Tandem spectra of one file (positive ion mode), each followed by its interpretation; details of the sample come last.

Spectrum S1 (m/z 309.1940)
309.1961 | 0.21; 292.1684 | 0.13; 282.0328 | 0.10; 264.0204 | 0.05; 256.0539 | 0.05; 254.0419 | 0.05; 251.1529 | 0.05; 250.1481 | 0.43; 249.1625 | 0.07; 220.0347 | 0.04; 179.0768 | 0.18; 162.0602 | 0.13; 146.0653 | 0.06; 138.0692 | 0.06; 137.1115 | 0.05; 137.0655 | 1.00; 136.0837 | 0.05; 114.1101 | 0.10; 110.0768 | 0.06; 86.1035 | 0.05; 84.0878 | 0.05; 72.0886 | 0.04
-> The ion is C15H25N4O3+. A better scan would help confirm this. RT 165 s.

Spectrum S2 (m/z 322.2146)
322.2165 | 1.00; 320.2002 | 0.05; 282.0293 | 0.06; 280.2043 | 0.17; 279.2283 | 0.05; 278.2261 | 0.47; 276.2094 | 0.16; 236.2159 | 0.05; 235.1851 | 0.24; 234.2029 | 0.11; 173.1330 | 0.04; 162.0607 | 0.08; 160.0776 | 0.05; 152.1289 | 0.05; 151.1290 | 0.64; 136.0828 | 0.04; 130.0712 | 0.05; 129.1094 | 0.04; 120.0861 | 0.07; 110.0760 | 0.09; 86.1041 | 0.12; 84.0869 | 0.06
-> Neutral losses: C2H2O to 280.2043, CO2 to 278.2261, CH2O2 to 276.2094. RT 168 s.

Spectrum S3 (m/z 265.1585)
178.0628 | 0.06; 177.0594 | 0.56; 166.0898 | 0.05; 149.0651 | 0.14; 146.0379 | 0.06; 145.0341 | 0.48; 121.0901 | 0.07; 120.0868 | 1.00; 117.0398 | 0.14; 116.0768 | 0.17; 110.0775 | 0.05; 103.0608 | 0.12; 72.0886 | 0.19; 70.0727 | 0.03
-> C14H21N2O3+; most likely C14H20N2O3 as [M+H]+. No structure assigned. Much of the strong signal is not assigned to this ion. RT 169 s.

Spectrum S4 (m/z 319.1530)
319.1512 | 0.15 = C14H19N6O3+ precursor; 303.1291 | 0.05; 302.1284 | 0.38 = C14H16N5O3+; 284.1177 | 0.11 = C14H14N5O2+; 278.2274 | 0.10; 278.1377 | 0.14; 277.1331 | 1.00 = C13H17N4O3+; 259.1233 | 0.37; 235.1823 | 0.05; 233.1437 | 0.11; 232.0847 | 0.07; 231.0806 | 0.32; 230.0972 | 0.06; 187.0918 | 0.04; 173.1341 | 0.13; 159.1197 | 0.06; 151.1288 | 0.12; 150.0614 | 0.07; 140.0881 | 0.05; 132.0505 | 0.07; 110.0768 | 0.04; 86.1031 | 0.08
-> Ion formula probably C14H19N6O3+. A better scan would help confirm this. Estimated probability 0.73. RT 170 s.

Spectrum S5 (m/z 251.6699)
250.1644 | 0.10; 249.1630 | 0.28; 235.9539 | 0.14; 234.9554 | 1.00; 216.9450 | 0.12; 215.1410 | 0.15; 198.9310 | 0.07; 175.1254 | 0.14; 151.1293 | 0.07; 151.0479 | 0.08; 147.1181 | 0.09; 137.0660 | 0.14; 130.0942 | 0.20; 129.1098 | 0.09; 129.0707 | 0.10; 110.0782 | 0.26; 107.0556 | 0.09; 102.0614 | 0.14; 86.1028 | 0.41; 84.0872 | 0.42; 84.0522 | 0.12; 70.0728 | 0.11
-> No confident match or formula. RT 171 s.

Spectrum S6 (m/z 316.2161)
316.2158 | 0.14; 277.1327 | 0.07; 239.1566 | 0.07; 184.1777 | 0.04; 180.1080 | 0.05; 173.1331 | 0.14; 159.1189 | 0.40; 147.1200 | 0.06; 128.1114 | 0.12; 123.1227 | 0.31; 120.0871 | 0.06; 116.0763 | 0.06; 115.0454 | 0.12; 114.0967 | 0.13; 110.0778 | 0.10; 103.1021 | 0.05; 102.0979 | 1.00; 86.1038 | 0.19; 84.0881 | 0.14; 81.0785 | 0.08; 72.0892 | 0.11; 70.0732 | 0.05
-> Ion formula probably C16H30NO5+. A better scan would help confirm this. Much of the strong signal is not assigned to this ion. RT 177 s.

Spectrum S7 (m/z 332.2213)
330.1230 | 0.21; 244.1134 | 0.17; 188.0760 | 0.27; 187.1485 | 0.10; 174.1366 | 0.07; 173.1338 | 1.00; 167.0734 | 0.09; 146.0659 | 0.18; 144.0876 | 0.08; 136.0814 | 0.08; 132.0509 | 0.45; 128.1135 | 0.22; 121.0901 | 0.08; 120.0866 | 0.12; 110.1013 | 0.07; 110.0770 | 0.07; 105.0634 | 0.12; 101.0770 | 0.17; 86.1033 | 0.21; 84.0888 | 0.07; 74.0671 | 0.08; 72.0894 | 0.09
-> C15H30N3O5+; most likely C15H29N3O5 as [M+H]+. No structure assigned. Much of the strong signal is not assigned to this ion. RT 177 s.

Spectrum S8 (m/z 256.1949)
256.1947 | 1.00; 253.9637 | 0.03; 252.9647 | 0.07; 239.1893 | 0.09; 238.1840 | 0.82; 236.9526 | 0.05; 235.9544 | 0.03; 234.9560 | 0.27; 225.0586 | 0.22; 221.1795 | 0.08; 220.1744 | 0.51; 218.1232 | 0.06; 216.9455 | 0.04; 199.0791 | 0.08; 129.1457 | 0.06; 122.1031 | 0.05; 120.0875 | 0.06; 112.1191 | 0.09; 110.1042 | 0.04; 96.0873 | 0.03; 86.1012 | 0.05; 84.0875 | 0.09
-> Neutral losses: H2O to 238.1840, 2 H2O to 220.1744. RT 178 s.

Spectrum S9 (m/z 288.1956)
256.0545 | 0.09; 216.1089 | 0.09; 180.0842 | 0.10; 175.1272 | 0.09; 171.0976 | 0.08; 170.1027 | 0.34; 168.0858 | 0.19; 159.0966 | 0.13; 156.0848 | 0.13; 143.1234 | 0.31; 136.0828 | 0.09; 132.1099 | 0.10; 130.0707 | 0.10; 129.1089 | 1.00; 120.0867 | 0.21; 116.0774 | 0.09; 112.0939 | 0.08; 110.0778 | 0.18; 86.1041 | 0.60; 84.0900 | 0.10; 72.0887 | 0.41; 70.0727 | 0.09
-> Ion formula probably C13H26N3O4+. A better scan would help confirm this. Much of the strong signal is not assigned to this ion. RT 179 s.

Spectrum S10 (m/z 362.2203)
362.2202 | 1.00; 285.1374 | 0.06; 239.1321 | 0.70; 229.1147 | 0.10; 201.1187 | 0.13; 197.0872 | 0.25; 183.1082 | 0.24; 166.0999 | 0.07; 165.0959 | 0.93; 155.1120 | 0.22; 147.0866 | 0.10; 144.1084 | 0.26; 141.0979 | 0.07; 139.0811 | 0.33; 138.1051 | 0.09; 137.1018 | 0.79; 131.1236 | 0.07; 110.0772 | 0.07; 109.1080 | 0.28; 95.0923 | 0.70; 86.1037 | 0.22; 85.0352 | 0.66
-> Ion formula probably C17H32NO7+. Much of the strong signal is not assigned to this ion. RT 179 s.

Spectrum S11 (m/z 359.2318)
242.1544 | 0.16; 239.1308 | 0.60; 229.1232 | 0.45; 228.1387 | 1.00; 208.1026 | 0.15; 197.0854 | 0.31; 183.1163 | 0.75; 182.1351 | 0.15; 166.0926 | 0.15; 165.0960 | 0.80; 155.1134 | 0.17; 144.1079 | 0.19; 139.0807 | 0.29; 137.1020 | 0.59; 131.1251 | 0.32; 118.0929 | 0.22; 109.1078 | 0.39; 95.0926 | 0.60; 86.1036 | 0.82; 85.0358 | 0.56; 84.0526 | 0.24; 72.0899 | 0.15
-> The ion is C16H31N4O5+. A better scan would help confirm this. RT 179 s.

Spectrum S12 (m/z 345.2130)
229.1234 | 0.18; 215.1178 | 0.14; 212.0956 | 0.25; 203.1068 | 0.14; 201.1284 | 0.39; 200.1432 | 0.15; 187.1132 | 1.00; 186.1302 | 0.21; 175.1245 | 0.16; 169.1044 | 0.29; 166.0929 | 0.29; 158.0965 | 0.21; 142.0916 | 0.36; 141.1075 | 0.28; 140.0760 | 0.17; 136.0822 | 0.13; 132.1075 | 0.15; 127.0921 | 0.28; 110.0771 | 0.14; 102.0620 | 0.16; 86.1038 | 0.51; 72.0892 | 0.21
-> Ion formula probably C15H29N4O5+. A better scan would help confirm this. RT 180 s.

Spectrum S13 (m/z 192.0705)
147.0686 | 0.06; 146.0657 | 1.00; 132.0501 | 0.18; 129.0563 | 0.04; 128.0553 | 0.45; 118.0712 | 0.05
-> Neutral losses: CH2O2 to 146.0657, C2H4O2 to 132.0501, CH2O2 + H2O to 128.0553. RT 182 s.

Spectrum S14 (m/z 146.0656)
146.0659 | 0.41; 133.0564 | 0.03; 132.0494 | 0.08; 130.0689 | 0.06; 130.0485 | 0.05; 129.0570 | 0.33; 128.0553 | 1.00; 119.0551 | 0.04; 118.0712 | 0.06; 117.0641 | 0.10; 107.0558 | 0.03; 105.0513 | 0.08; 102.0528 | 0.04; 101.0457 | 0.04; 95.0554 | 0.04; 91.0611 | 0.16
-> Ion formula probably C6H12NOS+. A better scan would help confirm this. RT 183 s.

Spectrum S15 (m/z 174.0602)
162.0548 | 0.03; 146.0655 | 0.87 = C6H12NOS+; 144.0494 | 0.04; 134.0288 | 0.04; 133.0537 | 0.04; 132.0501 | 0.46 = C5H10NOS+; 130.0696 | 0.07 = C6H12NS+; 129.0562 | 0.15; 128.0555 | 1.00; 118.0717 | 0.07; 117.0630 | 0.04; 105.0513 | 0.05; 104.0550 | 0.10 = C4H10NS+; 91.0611 | 0.06
-> Ion formula probably C7H12NO2S+. Another ion of the same compound would help confirm this. Estimated probability 0.83. RT 183 s.

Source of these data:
Organism: Mus musculus
Instrument: impact
Study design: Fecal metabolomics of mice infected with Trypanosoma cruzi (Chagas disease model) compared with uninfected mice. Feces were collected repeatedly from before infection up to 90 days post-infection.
Extract: 50% methanol
Latitude and longitude as deposited: 32.84 N, 117.26 W
Health: Chagas disease (infected)
Material: feces
Time: day 3 post-infection
Method: LC-MS C18 positive ESI, maXis Impact
Treatment: Trypanosoma cruzi infection (CL+Luc)
Infection phase: post
